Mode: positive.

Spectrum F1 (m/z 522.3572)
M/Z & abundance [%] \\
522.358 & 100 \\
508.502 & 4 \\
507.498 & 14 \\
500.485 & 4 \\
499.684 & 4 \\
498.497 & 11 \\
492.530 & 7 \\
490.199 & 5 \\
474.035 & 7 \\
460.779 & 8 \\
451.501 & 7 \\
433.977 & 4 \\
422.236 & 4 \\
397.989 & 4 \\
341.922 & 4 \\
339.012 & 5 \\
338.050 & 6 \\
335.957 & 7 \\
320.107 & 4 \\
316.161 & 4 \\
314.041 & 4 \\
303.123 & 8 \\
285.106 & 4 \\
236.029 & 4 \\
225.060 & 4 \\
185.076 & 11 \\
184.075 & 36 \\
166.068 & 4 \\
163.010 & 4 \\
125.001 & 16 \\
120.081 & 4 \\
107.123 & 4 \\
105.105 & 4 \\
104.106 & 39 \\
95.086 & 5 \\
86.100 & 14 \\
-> Composition C26H53NO7P+; not identified further. Observed at 307 s.

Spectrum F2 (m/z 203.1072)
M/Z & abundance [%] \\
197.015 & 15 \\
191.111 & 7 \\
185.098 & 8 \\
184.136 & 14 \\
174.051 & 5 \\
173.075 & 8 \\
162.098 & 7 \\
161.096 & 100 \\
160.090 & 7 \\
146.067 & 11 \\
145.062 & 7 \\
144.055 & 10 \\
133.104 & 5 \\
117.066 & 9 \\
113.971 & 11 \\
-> Ion C13H15O2+, likely [M+H]+ of C13H14O2; structure open. A better scan would help confirm this. Observed at 289 s.
Candidates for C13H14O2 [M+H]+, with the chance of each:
  octadecanoyl-[ACP], C=C(C)C1Cc2cc(C(C)=O)ccc2O1, p=0.29
  CC(=O)c1ccc2c(c1)C=CC(C)(C)O2, p=0.03
  something else, p=0.68
Peaks:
  161.096: C11H13O+ (loss of C2H2O)

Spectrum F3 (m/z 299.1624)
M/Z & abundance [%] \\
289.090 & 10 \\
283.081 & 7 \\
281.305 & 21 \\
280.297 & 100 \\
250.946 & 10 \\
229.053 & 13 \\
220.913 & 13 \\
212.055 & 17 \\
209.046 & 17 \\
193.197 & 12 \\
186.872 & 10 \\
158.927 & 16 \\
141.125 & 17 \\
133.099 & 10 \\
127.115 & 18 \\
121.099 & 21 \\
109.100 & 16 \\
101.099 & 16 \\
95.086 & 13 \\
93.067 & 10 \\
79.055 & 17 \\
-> By mass alone: 95.086 C7H11+, 79.055 C6H7+. No confident formula. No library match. Observed at 289 s.

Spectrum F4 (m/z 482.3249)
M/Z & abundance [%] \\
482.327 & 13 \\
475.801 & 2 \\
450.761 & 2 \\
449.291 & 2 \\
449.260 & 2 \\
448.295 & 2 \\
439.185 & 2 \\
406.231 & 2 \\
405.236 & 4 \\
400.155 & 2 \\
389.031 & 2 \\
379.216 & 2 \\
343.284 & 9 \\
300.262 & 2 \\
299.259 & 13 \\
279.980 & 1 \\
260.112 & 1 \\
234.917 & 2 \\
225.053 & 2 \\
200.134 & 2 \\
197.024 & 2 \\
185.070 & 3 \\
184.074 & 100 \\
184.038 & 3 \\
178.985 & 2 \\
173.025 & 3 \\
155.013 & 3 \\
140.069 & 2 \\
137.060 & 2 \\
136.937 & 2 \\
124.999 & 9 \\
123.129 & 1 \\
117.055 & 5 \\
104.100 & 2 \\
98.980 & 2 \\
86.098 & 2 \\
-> Candidate ion formulas, none certain: C23H49NO7P+ 0.29. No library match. Observed at 260 s.

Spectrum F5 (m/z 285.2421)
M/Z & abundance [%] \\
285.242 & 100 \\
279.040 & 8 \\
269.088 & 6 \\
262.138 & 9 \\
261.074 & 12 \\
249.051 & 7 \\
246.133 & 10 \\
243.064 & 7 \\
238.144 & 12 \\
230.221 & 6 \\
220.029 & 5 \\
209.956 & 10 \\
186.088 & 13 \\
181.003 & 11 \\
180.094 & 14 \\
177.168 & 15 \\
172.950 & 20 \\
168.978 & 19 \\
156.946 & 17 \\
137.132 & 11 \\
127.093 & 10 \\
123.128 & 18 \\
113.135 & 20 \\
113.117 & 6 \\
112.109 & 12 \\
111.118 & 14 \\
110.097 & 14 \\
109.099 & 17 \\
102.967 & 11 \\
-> Best ion formula, uncertain: C17H33O3+. Some main peaks are unassigned, so the spectrum may be mixed. Observed at 234 s.

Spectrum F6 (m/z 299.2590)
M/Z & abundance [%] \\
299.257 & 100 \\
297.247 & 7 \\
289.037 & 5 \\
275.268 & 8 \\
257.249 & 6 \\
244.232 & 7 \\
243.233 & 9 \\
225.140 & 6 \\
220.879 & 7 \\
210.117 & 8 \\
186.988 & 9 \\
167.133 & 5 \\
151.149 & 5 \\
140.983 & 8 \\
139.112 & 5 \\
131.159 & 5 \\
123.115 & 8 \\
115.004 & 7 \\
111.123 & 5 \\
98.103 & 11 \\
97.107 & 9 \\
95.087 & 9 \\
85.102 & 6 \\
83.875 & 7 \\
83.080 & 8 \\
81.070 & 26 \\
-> Best ion formula, uncertain: C18H35O3+. Observed at 334 s.

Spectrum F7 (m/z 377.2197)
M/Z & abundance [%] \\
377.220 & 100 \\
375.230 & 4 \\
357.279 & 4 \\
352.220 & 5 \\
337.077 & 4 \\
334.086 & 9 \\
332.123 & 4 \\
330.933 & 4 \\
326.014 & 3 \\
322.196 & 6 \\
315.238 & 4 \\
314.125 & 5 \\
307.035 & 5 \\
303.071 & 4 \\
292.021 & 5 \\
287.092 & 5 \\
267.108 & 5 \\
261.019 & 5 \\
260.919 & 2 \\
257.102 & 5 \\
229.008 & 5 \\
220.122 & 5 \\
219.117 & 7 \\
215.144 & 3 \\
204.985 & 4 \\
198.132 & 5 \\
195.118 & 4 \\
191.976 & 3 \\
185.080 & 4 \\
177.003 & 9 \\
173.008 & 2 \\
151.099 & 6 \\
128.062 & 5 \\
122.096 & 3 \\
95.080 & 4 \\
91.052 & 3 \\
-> Best ion formula, uncertain: C22H30N2NaO2+. This ion alone may not settle the call. Observed at 227 s.

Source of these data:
Study organism: Homo sapiens
Acquired on: maXis
Medium: reinforced clostridial medium
Material: culture supernatant
Method: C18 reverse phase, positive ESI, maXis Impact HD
Strain: Prevotella buccae D17
Extract: SPE, 100% methanol elution
Setting: anaerobic
Project: HMP cultures full set
